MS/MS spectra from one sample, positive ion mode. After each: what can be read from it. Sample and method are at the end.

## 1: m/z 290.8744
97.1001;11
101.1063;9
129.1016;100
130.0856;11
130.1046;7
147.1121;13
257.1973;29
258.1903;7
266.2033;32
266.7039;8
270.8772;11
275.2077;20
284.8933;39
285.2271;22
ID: No confident formula. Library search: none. Observed at 391 s.

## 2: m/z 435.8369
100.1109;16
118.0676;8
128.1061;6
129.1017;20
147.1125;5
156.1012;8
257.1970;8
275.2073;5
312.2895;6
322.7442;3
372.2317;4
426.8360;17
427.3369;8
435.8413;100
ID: Low-mass fragments fit 100.1109 C6H14N+. No confident formula. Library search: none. Observed at 393 s.

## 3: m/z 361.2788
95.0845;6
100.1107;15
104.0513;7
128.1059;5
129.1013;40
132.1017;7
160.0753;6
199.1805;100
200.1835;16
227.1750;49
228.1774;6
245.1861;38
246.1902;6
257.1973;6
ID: Low-mass fragments fit 100.1107 C6H14N+. Formula candidates: C22H37N2O2+ (score 0.09, explains 78%). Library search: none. Observed at 395 s.

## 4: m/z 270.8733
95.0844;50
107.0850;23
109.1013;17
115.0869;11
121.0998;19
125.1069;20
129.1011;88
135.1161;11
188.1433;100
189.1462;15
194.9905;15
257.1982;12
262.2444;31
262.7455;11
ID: No confident formula. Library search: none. Observed at 396 s.

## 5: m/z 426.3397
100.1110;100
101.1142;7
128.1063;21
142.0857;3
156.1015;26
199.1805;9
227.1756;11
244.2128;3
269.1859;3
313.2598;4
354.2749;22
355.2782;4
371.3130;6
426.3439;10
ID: Low-mass fragments fit 100.1110 C6H14N+. No confident formula. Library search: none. Observed at 398 s.

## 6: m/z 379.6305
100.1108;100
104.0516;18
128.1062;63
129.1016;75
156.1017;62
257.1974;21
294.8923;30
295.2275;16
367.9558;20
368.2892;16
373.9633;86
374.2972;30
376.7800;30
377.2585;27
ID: Low-mass fragments fit 100.1108 C6H14N+. No confident formula. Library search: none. Observed at 399 s.

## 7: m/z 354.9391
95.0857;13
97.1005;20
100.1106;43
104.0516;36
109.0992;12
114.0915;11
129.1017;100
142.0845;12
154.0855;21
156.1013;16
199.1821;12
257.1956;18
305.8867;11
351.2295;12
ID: Low-mass fragments fit 100.1106 C6H14N+, 97.1005 C7H13+, 95.0857 C7H11+. No confident formula. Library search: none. Observed at 401 s.

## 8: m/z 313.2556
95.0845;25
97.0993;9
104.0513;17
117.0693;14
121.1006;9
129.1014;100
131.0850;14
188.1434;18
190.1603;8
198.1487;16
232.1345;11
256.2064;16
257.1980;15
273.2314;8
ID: Low-mass fragments fit 97.0993 C7H13+. No confident formula. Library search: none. Observed at 402 s.

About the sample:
Sample origin: Photorhabdus or Xenorhabdus
Mass spectrometer: impact
Study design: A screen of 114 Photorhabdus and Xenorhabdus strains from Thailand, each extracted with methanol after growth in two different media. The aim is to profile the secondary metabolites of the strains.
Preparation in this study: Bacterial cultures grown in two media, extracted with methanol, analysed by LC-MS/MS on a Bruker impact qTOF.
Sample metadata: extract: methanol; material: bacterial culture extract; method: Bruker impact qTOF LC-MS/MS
Data set: PhotoXeno Thai screen
